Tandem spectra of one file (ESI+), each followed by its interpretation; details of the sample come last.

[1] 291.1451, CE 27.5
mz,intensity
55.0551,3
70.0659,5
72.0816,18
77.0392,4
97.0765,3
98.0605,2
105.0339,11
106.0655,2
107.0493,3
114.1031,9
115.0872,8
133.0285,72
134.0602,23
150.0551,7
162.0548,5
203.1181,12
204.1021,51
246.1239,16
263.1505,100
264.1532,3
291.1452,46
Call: Likely formula C14H18N4O3 ([M+H]+, ion C14H19N4O3+).
Annotated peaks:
  70.0659 C4H8N+
  72.0816 C4H10N+
  105.0339 C7H5O+
  114.1031 C5H12N3+
  115.0872 C5H11N2O+
  133.0285 C8H5O2+
  134.0602 C8H8NO+
  150.0551 C8H8NO2+
  162.0548 C9H8NO2+
  203.1181 C12H15N2O+
  204.1021 C12H14NO2+
  246.1239 C13H16N3O2+
  263.1505 C13H19N4O2+
  291.1452 C14H19N4O3+ precursor

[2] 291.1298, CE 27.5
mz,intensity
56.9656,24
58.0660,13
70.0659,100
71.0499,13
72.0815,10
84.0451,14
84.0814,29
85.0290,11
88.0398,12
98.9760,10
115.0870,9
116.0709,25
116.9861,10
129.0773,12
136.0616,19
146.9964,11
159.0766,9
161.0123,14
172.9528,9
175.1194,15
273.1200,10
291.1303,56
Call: [M+H]+ of C10H18N4O6; best candidate, uncertain: Argininosuccinic acid, N=C(NCCCC(N)C(=O)O)NC(CC(=O)O)C(=O)O.
Ranked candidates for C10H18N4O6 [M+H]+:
  Argininosuccinic acid, N=C(NCCCC(N)C(=O)O)NC(CC(=O)O)C(=O)O (0.56)
  other (0.44)
Annotated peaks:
  58.0660 C3H8N+
  70.0659 C4H8N+
  71.0499 C4H7O+
  72.0815 C4H10N+
  84.0451 C4H6NO+
  84.0814 C5H10N+
  85.0290 C4H5O2+
  88.0398 C3H6NO2+
  115.0870 C5H11N2O+
  116.0709 C5H10NO2+
  129.0773 C4H9N4O+
  136.0616 C4H10NO4+
  159.0766 C6H11N2O3+
  175.1194 C6H15N4O2+
  273.1200 C10H17N4O5+
  291.1303 C10H19N4O6+ precursor

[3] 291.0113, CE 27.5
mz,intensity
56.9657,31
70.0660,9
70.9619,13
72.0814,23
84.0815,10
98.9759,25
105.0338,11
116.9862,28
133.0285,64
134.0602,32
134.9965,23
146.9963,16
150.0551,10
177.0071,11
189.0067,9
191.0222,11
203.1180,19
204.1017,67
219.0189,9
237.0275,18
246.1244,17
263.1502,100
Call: Unknown.

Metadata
Organism listed for the study: Taraxacum mongolicum
Acquired on: Q Exactive
Data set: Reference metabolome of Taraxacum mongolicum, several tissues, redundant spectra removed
